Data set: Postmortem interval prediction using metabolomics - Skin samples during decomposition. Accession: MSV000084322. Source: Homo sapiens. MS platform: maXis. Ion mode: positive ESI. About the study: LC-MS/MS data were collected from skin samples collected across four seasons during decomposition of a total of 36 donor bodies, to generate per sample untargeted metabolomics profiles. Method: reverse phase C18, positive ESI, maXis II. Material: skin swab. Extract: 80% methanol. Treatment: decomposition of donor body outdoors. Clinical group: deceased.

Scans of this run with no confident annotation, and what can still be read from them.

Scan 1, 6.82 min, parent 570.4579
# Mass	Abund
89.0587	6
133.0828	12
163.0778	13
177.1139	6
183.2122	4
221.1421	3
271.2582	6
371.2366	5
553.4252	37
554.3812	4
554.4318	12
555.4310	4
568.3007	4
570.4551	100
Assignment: Tentative composition C29H64NO9+. This ion alone may not settle the call. (p = 0.71)

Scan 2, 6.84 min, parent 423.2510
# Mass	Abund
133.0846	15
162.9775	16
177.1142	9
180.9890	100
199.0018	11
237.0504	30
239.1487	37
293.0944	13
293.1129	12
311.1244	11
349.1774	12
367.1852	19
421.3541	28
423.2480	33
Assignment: Fragment formulas: 367.1852 C16H32O7P+, 237.0504 C8H14O6P+, 180.9890 C4H6O6P+, 162.9775 C4H4O5P+. [M+H]+ of C20H39O7P, probably dibutyl 2-dibutoxyphosphorylbutanedioate, CCCCOC(=O)CC(C(=O)OCCCC)P(=O)(OCCCC)OCCCC. (p = 0.73).
Possible structures for C20H39O7P [M+H]+ (probability): 0.73 dibutyl 2-dibutoxyphosphorylbutanedioate, CCCCOC(=O)CC(C(=O)OCCCC)P(=O)(OCCCC)OCCCC; 0.27 other

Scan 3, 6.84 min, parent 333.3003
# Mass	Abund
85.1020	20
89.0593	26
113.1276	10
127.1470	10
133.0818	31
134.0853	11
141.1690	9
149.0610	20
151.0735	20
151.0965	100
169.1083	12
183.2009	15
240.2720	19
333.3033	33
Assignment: Main product ions: 151.0965 C6H15O4+, 85.1020 C6H13+. Ion C19H41O4+, likely [M+H]+ of C19H40O4; structure open. Likely class: Organooxygen compounds. (p = 0.80).
Possible structures for C19H40O4 [M+H]+ (probability): 0.38 2-[2-(2-tridecoxyethoxy)ethoxy]ethanol, CCCCCCCCCCCCCOCCOCCOCCO; 0.03 2-[2-[2-(2-pentyloctoxy)ethoxy]ethoxy]ethanol, CCCCCCC(CCCCC)COCCOCCOCCO; 0.59 other

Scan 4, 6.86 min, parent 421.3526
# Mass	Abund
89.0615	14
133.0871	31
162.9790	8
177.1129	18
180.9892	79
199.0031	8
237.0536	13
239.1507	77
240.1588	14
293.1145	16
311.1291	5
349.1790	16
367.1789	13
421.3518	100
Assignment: Tentative composition C23H49O6+. This scan alone may not settle the call.

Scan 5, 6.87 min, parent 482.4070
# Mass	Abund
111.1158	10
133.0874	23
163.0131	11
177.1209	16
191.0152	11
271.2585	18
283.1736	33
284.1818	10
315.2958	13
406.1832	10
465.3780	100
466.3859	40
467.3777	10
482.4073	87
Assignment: Ion C25H56NO7+, likely [M+NH4]+ of C25H52O7; structure open. Likely class: Organooxygen compounds. This scan alone may not settle the call. (p = 0.84).
Possible structures for C25H52O7 [M+NH4]+ (probability): 0.27 CCCCCCCCCCCCCOCCOCCOCCOCCOCCOCCO; 0.12 CC(C)CCCCCCCCCCOCCOCCOCCOCCOCCOCCO; 0.61 other

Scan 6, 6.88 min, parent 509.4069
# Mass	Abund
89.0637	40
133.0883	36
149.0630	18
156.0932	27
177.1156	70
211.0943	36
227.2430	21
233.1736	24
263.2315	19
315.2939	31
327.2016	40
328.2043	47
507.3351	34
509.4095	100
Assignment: Tentative composition C27H57O8+. This scan alone may not settle the call. Some main peaks are unassigned, so the spectrum may be mixed.

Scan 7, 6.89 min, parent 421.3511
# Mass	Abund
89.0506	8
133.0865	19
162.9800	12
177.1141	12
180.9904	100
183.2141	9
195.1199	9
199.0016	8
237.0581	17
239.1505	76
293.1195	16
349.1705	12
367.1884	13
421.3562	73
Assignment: Tentative composition C23H49O6+.

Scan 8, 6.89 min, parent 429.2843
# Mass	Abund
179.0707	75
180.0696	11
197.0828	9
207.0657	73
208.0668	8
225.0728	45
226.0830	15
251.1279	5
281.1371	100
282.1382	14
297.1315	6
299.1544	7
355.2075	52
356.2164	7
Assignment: Tentative composition C23H41O7+. This scan alone may not settle the call. Some main peaks are unassigned, so the spectrum may be mixed.
